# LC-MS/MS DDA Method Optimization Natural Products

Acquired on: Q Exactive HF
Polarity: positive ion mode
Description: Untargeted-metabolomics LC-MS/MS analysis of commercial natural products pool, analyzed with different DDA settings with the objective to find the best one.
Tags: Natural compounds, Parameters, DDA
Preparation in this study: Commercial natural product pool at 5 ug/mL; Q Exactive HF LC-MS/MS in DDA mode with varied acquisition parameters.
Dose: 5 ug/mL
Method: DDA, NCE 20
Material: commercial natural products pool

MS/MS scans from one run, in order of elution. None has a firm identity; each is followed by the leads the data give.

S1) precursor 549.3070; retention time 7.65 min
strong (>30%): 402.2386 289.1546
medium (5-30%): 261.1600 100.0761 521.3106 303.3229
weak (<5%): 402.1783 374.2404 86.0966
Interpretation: Ion C31H41N4O5+, likely [M+H]+ of C31H40N4O5; structure open. Estimated probability 0.86.
Assigned peaks: 402.2386 = C22H32N3O4+; 289.1546 = C16H21N2O3+; 261.1600 = C15H21N2O2+; 100.0761 = C5H10NO+
Possible structures for C31H42N4O6 [M+H-H2O]+ (probability): CC(C)CC(NC(=O)C(CCc1ccccc1)NC(=O)CN1CCOCC1)C(=O)NC(Cc1ccccc1)C(=O)O 12%; not listed 88%

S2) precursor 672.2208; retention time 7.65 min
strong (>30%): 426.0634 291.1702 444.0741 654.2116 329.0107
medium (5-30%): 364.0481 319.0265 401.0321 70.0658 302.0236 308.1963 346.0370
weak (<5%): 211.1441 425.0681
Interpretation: Tentative composition C32H41BrN5O6+. What was isolated is the M+2 isotope of that ion.

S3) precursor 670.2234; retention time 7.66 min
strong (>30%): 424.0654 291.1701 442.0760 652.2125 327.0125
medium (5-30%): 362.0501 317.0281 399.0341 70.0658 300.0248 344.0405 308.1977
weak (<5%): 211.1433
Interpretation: Tentatively CC(C)CC1C(=O)N2CCCC2C2(O)OC(NC(=O)C3(O)C=C4c5cccc6[nH]c(Br)c(c56)CC4N(C)C3)(C(C)C)C(=O)N12 or a related isomer (C32H40BrN5O6, [M+H]+). Likely class: Ergoline and derivatives. Estimated probability 0.51.
Assigned peaks: 652.2125 = C32H39BrN5O5+ (loss of H2O); 442.0760 = C21H21BrN3O3+; 424.0654 = C21H19BrN3O2+; 399.0341 = C19H16BrN2O3+; 362.0501 = C16H17BrN3O2+; 327.0125 = C16H12BrN2O+; 317.0281 = C15H14BrN2O+; 308.1977 = C16H26N3O3+; 291.1701 = C16H23N2O3+; 211.1433 = C11H19N2O2+; 70.0658 = C4H8N+
Possible structures for C32H40BrN5O6 [M+H]+ (probability): CC(C)CC1C(=O)N2CCCC2C2(O)OC(NC(=O)C3(O)C=C4c5cccc6[nH]c(Br)c(c56)CC4N(C)C3)(C(C)C)C(=O)N12 25%; CCC(C)C1C(=O)N2CCCC2C2(O)OC(NC(=O)C3(O)C=C4c5cccc6[nH]c(Br)c(c56)CC4N(C)C3)(C(C)C)C(=O)N12 (in silico) 6%; not listed 69%

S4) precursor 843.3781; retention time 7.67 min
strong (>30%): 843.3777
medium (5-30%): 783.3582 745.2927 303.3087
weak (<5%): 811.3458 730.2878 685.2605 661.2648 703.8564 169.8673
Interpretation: Tentative composition C43H56N4NaO12+. Estimated probability 0.71.
Assigned peaks: 843.3777 = C43H56N4NaO12+ precursor; 783.3582 = C41H52N4NaO10+ (loss of C2H4O2); 745.2927 = C38H46N2NaO12+ (loss of C5H10N2); 730.2878 = C40H44NO12+; 661.2648 = C37H41O11+
Possible structures for C43H56N4O12 [M+Na]+ (probability): COC1C=COC2(C)Oc3c(C)c(O)c4c(c3C2=O)C(=O)C(C=NN2CCN(C)CC2)=C(NC(=O)C(C)=CC=CC(C)C(O)C(C)C(O)C(C)C(OC(C)=O)C1C)C4=O 30%; COC1C=COC2(C)Oc3c(C)c(O)c4c(O)c(c(C=NN=CN5CCCC5)c(O)c4c3C2=O)NC(=O)C(C)=CC=CC(C)C(O)C(C)C(O)C(C)C(OC(C)=O)C1C 11%; not listed 59%

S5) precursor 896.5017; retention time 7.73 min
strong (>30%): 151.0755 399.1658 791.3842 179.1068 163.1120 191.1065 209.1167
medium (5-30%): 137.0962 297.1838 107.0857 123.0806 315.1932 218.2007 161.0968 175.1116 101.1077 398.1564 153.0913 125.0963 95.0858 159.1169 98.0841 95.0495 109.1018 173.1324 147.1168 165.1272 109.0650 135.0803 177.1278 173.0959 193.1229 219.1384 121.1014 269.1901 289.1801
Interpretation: Small ions: 173.1324 C13H17+, 173.0959 C12H13O+, 165.1272 C11H17O+, 163.1120 C11H15O+, 159.1169 C12H15+, 153.0913 C9H13O2+, 151.0755 C9H11O2+, 147.1168 C11H15+, 137.0962 C9H13O+, 135.0803 C9H11O+, 125.0963 C8H13O+, 123.0806 C8H11O+, 121.1014 C9H13+, 109.0650 C7H9O+, 107.0857 C8H11+, 101.1077 C5H13N2+, 95.0858 C7H11+, 95.0495 C6H7O+. No confident formula. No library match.

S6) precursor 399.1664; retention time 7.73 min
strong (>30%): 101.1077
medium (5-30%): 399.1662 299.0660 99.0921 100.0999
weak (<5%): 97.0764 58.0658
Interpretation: Candidate ion formulas, none certain: C20H23N4O5+ (score 0.80, explains 92%). Top candidate: [M+H]+ of C20H22N4O5. If C20H23N4O5+: assigned ions: 299.0660 C15H11N2O5+, 101.1077 C5H13N2+, 99.0921 C5H11N2+, 97.0764 C5H9N2+, 58.0658 C3H8N+. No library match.

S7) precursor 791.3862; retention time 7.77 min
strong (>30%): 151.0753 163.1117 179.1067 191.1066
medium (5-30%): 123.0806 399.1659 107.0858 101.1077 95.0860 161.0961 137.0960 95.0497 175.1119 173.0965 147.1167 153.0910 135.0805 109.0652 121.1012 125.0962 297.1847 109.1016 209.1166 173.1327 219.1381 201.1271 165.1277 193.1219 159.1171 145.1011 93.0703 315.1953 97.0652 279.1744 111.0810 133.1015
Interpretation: Tentatively COC1C=COC2(C)Oc3c(C)c(O)c4c(O)c(c5c(c4c3C2=O)=NC2(CCNCC2)N=5)NC(=O)C(C)=CC=CC(C)C(O)C(C)C(O)C(C)C(OC(C)=O)C1C or a related isomer (C42H54N4O11, [M+H]+). Estimated probability 0.52.
Assigned peaks: 315.1953 = C20H27O3+; 297.1847 = C20H25O2+; 279.1744 = C20H23O+; 219.1381 = C14H19O2+; 209.1166 = C12H17O3+; 201.1271 = C14H17O+; 193.1219 = C12H17O2+; 191.1066 = C12H15O2+; 179.1067 = C11H15O2+; 175.1119 = C12H15O+; 173.1327 = C13H17+; 173.0965 = C12H13O+; 165.1277 = C11H17O+; 163.1117 = C11H15O+; 161.0961 = C11H13O+; 159.1171 = C12H15+; 153.0910 = C9H13O2+; 151.0753 = C9H11O2+; 147.1167 = C11H15+; 145.1011 = C11H13+; 137.0960 = C9H13O+; 135.0805 = C9H11O+; 133.1015 = C10H13+; 125.0962 = C8H13O+; 123.0806 = C8H11O+; 121.1012 = C9H13+; 111.0810 = C7H11O+; 109.1016 = C8H13+; 109.0652 = C7H9O+; 107.0858 = C8H11+; 101.1077 = C5H13N2+; 97.0652 = C6H9O+; 95.0860 = C7H11+; 95.0497 = C6H7O+; 93.0703 = C7H9+

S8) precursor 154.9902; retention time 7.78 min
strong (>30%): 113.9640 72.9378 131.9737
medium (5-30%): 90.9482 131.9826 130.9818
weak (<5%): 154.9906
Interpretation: Likely inorganic or metal-containing ion. Estimated probability 0.80.
